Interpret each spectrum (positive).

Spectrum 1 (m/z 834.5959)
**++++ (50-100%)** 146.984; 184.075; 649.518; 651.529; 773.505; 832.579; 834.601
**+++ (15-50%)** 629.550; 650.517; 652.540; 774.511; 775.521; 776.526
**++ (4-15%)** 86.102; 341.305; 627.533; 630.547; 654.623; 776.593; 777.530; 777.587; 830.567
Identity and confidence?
Ion C48H85NO8P+, likely [M+H]+ of C48H84NO8P; structure open. Class: Glycerophospholipids. A better scan would help confirm this. tR 531 s.

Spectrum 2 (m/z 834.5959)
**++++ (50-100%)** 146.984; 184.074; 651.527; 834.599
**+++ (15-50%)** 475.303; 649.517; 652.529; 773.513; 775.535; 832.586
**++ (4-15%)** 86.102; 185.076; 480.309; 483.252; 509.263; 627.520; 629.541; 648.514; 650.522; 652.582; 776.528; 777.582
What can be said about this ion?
Probably PC 40:6, C48H84NO8P, as [M+H]+. A better scan would help confirm this. tR 502 s.

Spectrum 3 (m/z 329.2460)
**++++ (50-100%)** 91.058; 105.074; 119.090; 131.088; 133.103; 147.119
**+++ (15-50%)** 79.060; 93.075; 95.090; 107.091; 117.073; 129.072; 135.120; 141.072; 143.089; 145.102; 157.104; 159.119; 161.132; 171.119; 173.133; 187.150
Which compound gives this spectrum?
Ion formula C22H33O2+; adduct and structure open. A better scan would help confirm this. Some main peaks are unassigned, so the spectrum may be mixed. tR 490 s.

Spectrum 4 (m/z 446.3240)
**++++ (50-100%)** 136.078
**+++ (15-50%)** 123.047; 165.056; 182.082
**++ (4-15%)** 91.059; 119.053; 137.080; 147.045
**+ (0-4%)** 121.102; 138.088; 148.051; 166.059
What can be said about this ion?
Ion formula C27H44NO4+; adduct and structure open. A better scan would help confirm this. Some main peaks are unassigned, so the spectrum may be mixed. tR 479 s.

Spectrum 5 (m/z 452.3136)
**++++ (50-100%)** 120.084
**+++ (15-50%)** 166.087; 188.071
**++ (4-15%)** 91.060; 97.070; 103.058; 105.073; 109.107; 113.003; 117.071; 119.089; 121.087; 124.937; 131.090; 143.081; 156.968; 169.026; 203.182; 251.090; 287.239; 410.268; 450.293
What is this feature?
Ion formula C29H42NO3+; adduct and structure open. Some main peaks are unassigned, so the spectrum may be mixed. tR 499 s.

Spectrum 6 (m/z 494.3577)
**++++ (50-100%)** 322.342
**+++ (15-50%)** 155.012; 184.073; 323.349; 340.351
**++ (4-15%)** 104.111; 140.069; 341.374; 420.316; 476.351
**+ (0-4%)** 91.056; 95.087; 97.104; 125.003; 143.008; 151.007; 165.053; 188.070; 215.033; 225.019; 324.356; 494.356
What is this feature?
Ion formula C25H53NO6P+; adduct and structure open. A better scan would help confirm this. tR 484 s.

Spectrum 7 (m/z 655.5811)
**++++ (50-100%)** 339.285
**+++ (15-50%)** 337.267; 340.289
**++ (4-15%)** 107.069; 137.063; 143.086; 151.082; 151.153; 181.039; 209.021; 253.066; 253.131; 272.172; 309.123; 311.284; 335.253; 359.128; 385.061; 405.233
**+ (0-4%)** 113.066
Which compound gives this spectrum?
Tentative composition C38H80NaO6+. A better scan would help confirm this. tR 520 s.

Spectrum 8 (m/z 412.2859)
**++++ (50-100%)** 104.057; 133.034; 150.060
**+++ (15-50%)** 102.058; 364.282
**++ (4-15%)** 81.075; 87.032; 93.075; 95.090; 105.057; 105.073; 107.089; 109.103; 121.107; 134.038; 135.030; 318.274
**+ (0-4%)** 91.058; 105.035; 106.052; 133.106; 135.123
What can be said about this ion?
Tentative composition C23H42NO3S+. A better scan would help confirm this. Some main peaks are unassigned, so the spectrum may be mixed. tR 482 s.

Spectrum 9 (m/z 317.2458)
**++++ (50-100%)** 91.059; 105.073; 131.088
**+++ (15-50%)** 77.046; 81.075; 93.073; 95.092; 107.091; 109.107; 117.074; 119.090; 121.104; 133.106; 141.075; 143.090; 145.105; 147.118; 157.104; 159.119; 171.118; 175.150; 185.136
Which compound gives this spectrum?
Ion C21H33O2+, likely [M+H]+ of C21H32O2; structure open. Some main peaks are unassigned, so the spectrum may be mixed. tR 530 s.

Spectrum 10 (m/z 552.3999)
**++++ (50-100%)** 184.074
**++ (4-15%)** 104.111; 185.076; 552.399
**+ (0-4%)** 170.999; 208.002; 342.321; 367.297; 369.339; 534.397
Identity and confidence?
Ion C28H59NO7P+, likely [M+H]+ of C28H58NO7P; structure open. Class: Glycerophospholipids. tR 478 s.

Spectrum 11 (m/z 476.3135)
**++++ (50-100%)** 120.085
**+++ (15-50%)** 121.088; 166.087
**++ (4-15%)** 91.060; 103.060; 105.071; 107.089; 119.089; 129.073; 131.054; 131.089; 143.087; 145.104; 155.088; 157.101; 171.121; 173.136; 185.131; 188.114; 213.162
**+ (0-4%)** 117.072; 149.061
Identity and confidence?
Ion formula C31H42NO3+; adduct and structure open. A better scan would help confirm this. Some main peaks are unassigned, so the spectrum may be mixed. tR 493 s.

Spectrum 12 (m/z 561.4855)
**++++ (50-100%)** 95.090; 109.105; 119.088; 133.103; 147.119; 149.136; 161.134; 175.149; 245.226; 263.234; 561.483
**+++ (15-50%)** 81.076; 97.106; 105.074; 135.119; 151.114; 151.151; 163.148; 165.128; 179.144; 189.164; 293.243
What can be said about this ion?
Fragments with one fitting formula: 165.128 C11H17O+. No formula scored well. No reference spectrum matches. tR 502 s.

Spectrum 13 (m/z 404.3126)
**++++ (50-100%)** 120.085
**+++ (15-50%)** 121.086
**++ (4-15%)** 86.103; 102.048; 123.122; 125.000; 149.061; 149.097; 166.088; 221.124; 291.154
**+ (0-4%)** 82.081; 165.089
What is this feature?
Ion formula C25H42NO3+; adduct and structure open. A better scan would help confirm this. Some main peaks are unassigned, so the spectrum may be mixed. tR 516 s.

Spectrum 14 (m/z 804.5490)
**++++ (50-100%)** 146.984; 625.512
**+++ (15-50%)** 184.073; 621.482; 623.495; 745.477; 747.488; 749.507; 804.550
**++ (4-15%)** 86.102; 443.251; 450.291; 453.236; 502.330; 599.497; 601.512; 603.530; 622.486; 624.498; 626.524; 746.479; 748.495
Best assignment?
Probably PC 38:7, C46H78NO8P, as [M+H]+. A better scan would help confirm this. tR 505 s.

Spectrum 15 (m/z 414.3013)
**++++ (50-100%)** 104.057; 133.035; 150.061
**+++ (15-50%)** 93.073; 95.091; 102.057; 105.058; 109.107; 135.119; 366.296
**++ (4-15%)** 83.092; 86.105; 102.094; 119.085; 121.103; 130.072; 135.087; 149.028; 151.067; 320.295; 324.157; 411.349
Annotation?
Ion formula C23H44NO3S+; adduct and structure open. A better scan would help confirm this. Some main peaks are unassigned, so the spectrum may be mixed. tR 508 s.

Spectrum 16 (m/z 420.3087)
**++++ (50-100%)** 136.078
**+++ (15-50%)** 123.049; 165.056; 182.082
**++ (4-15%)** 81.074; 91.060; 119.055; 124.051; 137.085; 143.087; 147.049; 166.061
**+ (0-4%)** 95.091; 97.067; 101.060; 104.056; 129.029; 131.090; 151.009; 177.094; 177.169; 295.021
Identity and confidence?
Tentative composition C25H42NO4+. A better scan would help confirm this. Some main peaks are unassigned, so the spectrum may be mixed. tR 472 s.

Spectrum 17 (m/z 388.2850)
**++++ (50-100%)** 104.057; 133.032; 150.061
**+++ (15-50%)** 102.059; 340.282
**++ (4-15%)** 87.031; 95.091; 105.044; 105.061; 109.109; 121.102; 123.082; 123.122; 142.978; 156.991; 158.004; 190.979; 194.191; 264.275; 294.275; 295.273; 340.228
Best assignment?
Ion formula C21H42NO3S+; adduct and structure open. A better scan would help confirm this. Some main peaks are unassigned, so the spectrum may be mixed. tR 500 s.

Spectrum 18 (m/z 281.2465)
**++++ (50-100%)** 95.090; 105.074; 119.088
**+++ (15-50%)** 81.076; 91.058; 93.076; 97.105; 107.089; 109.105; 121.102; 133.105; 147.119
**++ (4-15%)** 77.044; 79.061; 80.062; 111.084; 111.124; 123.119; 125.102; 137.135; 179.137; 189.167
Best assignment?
Ion formula C18H33O2+; adduct and structure open. Some main peaks are unassigned, so the spectrum may be mixed. tR 503 s.

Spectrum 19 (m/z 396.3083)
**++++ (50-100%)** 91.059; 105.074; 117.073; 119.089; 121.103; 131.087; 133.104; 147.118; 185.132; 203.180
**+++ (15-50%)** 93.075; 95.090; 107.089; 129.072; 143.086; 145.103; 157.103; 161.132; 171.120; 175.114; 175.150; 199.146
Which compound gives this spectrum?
Ion formula C23H42NO4+; adduct and structure open. A better scan would help confirm this. Some main peaks are unassigned, so the spectrum may be mixed. tR 469 s.

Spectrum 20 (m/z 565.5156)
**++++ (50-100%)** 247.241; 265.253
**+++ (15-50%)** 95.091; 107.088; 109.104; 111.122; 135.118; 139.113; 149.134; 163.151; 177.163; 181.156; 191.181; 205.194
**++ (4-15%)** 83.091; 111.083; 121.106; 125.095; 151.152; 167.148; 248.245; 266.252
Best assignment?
Tentative composition C36H69O4+. A better scan would help confirm this. Some main peaks are unassigned, so the spectrum may be mixed. tR 532 s.

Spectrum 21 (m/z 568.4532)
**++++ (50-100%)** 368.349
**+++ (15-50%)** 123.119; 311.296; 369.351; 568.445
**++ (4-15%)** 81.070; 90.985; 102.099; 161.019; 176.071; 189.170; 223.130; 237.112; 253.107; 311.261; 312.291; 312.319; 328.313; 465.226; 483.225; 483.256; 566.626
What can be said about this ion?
Tentative composition C33H62NO6+. A better scan would help confirm this. tR 517 s.

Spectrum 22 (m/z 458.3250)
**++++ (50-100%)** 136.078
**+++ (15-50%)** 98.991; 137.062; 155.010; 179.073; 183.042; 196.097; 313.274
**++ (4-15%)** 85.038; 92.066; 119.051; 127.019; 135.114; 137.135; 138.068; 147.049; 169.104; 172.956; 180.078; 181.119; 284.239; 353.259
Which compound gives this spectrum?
Ion C28H44NO4+, likely [M+H]+ of C28H43NO4; structure open. Some main peaks are unassigned, so the spectrum may be mixed. tR 489 s.

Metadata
Sample origin: Mus musculus
Instrument: maXis 4G
Study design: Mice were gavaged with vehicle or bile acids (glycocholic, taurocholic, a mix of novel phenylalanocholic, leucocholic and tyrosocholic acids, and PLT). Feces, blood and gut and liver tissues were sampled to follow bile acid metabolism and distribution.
Run details: extract: methanol-water (7:3); material: duodenum; treatment: glycocholic acid gavage
Title: Bile acids gavage experiment
Keywords: bile acids, mice
